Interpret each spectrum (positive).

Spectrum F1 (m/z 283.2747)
(58.0651 5%) C3H8N+
(72.0445 11%) C3H6NO+
(86.0603 5%) C4H8NO+
(100.0759 25%) C5H10NO+
(198.2223 49%) C13H28N+ (C4H7NO lost)
(199.2257 7%)
(212.2379 28%) C14H30N+ (C3H5NO lost)
(213.2409 5%)
(224.2381 13%) C15H30N+ (C2H5NO lost)
(254.2486 100%) C16H32NO+ (CH3N lost)
(255.2519 20%)
(283.2754 7%) C17H35N2O+ (precursor)
ID: Ion formula probably C17H35N2O+. Observed at 975 s.
Ranked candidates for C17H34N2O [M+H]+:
  1-dodecyl-1,4-diazepan-2-one, CCCCCCCCCCCCN1CCCNCC1=O, p=0.17
  not listed, p=0.83

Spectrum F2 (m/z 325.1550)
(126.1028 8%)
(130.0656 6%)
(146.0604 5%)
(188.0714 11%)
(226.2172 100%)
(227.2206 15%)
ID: Small ions: 130.0656 C9H8N+, 126.1028 C6H12N3+. Observed at 975 s.

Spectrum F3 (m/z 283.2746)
(58.0652 5%) C3H8N+
(72.0445 11%) C3H6NO+
(86.0603 6%) C4H8NO+
(100.0759 28%) C5H10NO+
(198.2223 51%) C13H28N+ (C4H7NO lost)
(199.2257 8%)
(212.2380 30%) C14H30N+ (C3H5NO lost)
(213.2413 5%)
(224.2381 14%) C15H30N+ (C2H5NO lost)
(254.2486 100%) C16H32NO+ (CH3N lost)
(255.2522 19%)
(283.2755 7%) C17H35N2O+ (precursor)
ID: Ion formula probably C17H35N2O+. Observed at 978 s.
Ranked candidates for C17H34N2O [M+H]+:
  1-dodecyl-1,4-diazepan-2-one, CCCCCCCCCCCCN1CCCNCC1=O, p=0.17
  not listed, p=0.83

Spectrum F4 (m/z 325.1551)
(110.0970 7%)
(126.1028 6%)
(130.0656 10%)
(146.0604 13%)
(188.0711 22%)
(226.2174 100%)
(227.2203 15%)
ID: Small ions: 130.0656 C9H8N+, 126.1028 C6H12N3+, 110.0970 C7H12N+. Observed at 978 s.

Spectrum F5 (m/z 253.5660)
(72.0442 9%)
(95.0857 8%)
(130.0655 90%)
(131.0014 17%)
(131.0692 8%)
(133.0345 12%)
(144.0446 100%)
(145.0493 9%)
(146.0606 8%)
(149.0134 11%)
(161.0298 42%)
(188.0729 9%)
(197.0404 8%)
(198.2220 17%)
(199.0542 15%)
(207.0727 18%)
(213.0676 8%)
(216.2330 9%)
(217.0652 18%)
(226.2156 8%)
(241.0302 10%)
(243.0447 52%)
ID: Unknown. Observed at 983 s.

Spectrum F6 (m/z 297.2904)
(86.0603 7%) C4H8NO+
(100.0760 25%) C5H10NO+
(114.0916 54%) C6H12NO+
(130.0655 12%)
(144.0447 15%)
(198.2223 25%) C13H28N+ (C5H9NO lost)
(212.2380 33%) C14H30N+ (C4H7NO lost)
(213.2413 5%)
(224.2380 38%) C15H30N+ (C3H7NO lost)
(225.2411 9%)
(228.2328 7%) C14H30NO+ (C4H7N lost)
(240.2328 13%) C15H30NO+ (C3H7N lost)
(243.0449 6%)
(261.0554 13%)
(268.2642 100%) C17H34NO+ (CH3N lost)
(269.2676 20%)
(297.2917 8%) C18H37N2O+ (precursor)
ID: Ion C18H37N2O+, likely [M+H]+ of C18H36N2O; structure open. Observed at 988 s.

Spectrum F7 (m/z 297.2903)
(86.0602 7%) C4H8NO+
(100.0758 28%) C5H10NO+
(114.0915 63%) C6H12NO+
(115.0946 4%)
(144.0443 5%)
(198.2221 24%) C13H28N+ (C5H9NO lost)
(210.2226 4%) C14H28N+ (C4H9NO lost)
(212.2379 32%) C14H30N+ (C4H7NO lost)
(213.2412 5%)
(224.2379 41%) C15H30N+ (C3H7NO lost)
(225.2411 7%)
(228.2329 10%) C14H30NO+ (C4H7N lost)
(240.2331 16%) C15H30NO+ (C3H7N lost)
(268.2641 100%) C17H34NO+ (CH3N lost)
(269.2677 21%)
(297.2909 9%) C18H37N2O+ (precursor)
ID: Ion C18H37N2O+, likely [M+H]+ of C18H36N2O; structure open. Observed at 989 s.

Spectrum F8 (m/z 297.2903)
(86.0602 8%) C4H8NO+
(100.0759 32%) C5H10NO+
(114.0916 68%) C6H12NO+
(115.0950 4%)
(196.2068 7%) C13H26N+
(198.2223 23%) C13H28N+ (C5H9NO lost)
(210.2225 7%) C14H28N+ (C4H9NO lost)
(212.2380 33%) C14H30N+ (C4H7NO lost)
(213.2417 6%)
(224.2381 43%) C15H30N+ (C3H7NO lost)
(225.2416 8%)
(228.2330 18%) C14H30NO+ (C4H7N lost)
(240.2331 34%) C15H30NO+ (C3H7N lost)
(241.2361 4%)
(268.2644 100%) C17H34NO+ (CH3N lost)
(269.2678 20%)
(297.2909 9%) C18H37N2O+ (precursor)
ID: Ion C18H37N2O+, likely [M+H]+ of C18H36N2O; structure open. Observed at 992 s.

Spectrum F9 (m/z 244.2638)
(62.0599 29%) C2H8NO+
(71.0605 6%)
(71.0855 52%) C5H11+
(72.0445 8%)
(85.1011 29%) C6H13+
(130.0653 8%)
(131.0013 8%)
(151.0013 4%)
(177.1379 6%)
(185.1069 4%)
(186.1147 5%)
(187.1243 5%)
(198.1862 6%)
(199.1239 4%)
(200.1311 7%)
(205.1348 4%)
(206.1904 4%)
(207.0724 4%)
(226.2544 4%) C15H32N+ (H2O lost)
(229.1709 26%)
(230.1546 4%)
(244.2644 100%) C15H34NO+ (precursor)
ID: Ion C15H34NO+, likely [M+H]+ of C15H33NO; structure open. Observed at 993 s.

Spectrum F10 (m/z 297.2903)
(86.0603 8%) C4H8NO+
(100.0758 31%) C5H10NO+
(114.0916 67%) C6H12NO+
(115.0951 5%)
(196.2065 7%) C13H26N+
(198.2222 23%) C13H28N+ (C5H9NO lost)
(210.2224 9%) C14H28N+ (C4H9NO lost)
(212.2380 34%) C14H30N+ (C4H7NO lost)
(213.2413 6%)
(224.2382 42%) C15H30N+ (C3H7NO lost)
(225.2415 7%)
(228.2330 22%) C14H30NO+ (C4H7N lost)
(240.2331 41%) C15H30NO+ (C3H7N lost)
(241.2362 6%)
(268.2643 100%) C17H34NO+ (CH3N lost)
(269.2679 21%)
(297.2910 10%) C18H37N2O+ (precursor)
ID: Ion C18H37N2O+, likely [M+H]+ of C18H36N2O; structure open. Observed at 994 s.

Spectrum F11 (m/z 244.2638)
(57.0703 5%) C4H9+
(62.0602 24%) C2H8NO+
(69.0703 3%) C5H9+
(71.0606 7%)
(71.0857 31%) C5H11+
(72.0448 5%)
(72.0890 3%)
(85.1016 24%) C6H13+
(131.0014 7%)
(149.0136 4%)
(149.0713 4%)
(177.1384 5%)
(185.1068 4%)
(186.1157 3%)
(198.1854 6%)
(199.1233 3%)
(200.1302 6%)
(207.0708 3%)
(226.2541 3%) C15H32N+ (H2O lost)
(229.1705 21%)
(230.1554 4%)
(244.2642 100%) C15H34NO+ (precursor)
ID: Ion C15H34NO+, likely [M+H]+ of C15H33NO; structure open. Observed at 994 s.

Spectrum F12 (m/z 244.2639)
(57.0698 8%) C4H9+
(62.0601 23%) C2H8NO+
(69.0697 7%) C5H9+
(71.0600 4%)
(71.0854 39%) C5H11+
(72.0441 9%)
(85.1014 19%) C6H13+
(86.1045 4%)
(131.0013 10%)
(149.0123 5%)
(149.0712 6%)
(177.1403 5%)
(185.1077 5%)
(186.1149 7%)
(187.1241 4%)
(198.1853 5%)
(199.1217 4%)
(200.1317 6%)
(226.2534 5%) C15H32N+ (H2O lost)
(229.1706 20%)
(230.1552 7%)
(244.2643 100%) C15H34NO+ (precursor)
ID: Ion formula probably C15H34NO+. Observed at 997 s.
Ranked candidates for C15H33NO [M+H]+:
  2-(tridecan-2-ylamino)ethanol, CCCCCCCCCCCC(C)NCCO, p=0.10
  2-(ethylamino)tridecan-1-ol, CCCCCCCCCCCC(CO)NCC, p=0.03
  not listed, p=0.87

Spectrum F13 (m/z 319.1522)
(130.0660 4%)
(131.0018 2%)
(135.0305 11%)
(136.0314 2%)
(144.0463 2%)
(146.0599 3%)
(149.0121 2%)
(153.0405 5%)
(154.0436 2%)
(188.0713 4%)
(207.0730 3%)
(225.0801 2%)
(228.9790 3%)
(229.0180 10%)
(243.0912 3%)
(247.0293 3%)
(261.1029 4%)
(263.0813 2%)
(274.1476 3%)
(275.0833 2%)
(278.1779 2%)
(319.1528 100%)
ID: Small ions: 135.0305 C5H3N4O+, 130.0660 C9H8N+. Observed at 998 s.

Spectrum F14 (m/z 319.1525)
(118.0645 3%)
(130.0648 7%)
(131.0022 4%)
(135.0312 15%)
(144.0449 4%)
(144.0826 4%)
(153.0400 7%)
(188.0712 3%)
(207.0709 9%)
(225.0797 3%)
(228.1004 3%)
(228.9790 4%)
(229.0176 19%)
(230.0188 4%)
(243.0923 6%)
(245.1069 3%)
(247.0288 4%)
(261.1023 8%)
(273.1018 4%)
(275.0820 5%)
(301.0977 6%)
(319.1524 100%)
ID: Small ions: 130.0648 C9H8N+. Observed at 1000 s.

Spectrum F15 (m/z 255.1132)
(68.0499 6%) C4H6N+
(80.0498 9%) C5H6N+
(118.0654 31%) C8H8N+
(126.0543 8%) C6H8NO2+
(130.0655 100%) C9H8N+
(131.0018 10%)
(131.0684 12%)
(133.0360 8%)
(144.0815 33%) C10H10N+
(146.0603 90%) C9H8NO+
(147.0640 9%)
(149.0125 6%)
(161.0299 7%)
(170.0603 6%) C11H8NO+ (C4H7NO lost)
(188.0711 78%) C11H10NO2+ (C4H5N lost)
(189.0740 8%)
(195.0559 8%) C12H7N2O+ (C3H8O lost)
(209.1082 31%) C14H13N2+ (CH2O2 lost)
(210.1126 6%)
(213.0666 25%) C12H9N2O2+ (C3H6 lost)
(240.2684 12%)
(241.0620 6%)
ID: Tentatively 3-(1H-indol-3-yl)-2-pyrrol-1-ylpropanoic acid, O=C(O)C(Cc1c[nH]c2ccccc12)n1cccc1 (C15H14N2O2, [M+H]+). Observed at 1003 s.
Ranked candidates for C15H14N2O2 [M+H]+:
  3-(1H-indol-3-yl)-2-pyrrol-1-ylpropanoic acid, O=C(O)C(Cc1c[nH]c2ccccc12)n1cccc1, p=0.54
  not listed, p=0.46

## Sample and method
Instrument: maXis
Preparation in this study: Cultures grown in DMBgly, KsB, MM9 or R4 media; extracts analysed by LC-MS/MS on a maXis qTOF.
Run type: medium control
Medium: DMBgly
Dataset: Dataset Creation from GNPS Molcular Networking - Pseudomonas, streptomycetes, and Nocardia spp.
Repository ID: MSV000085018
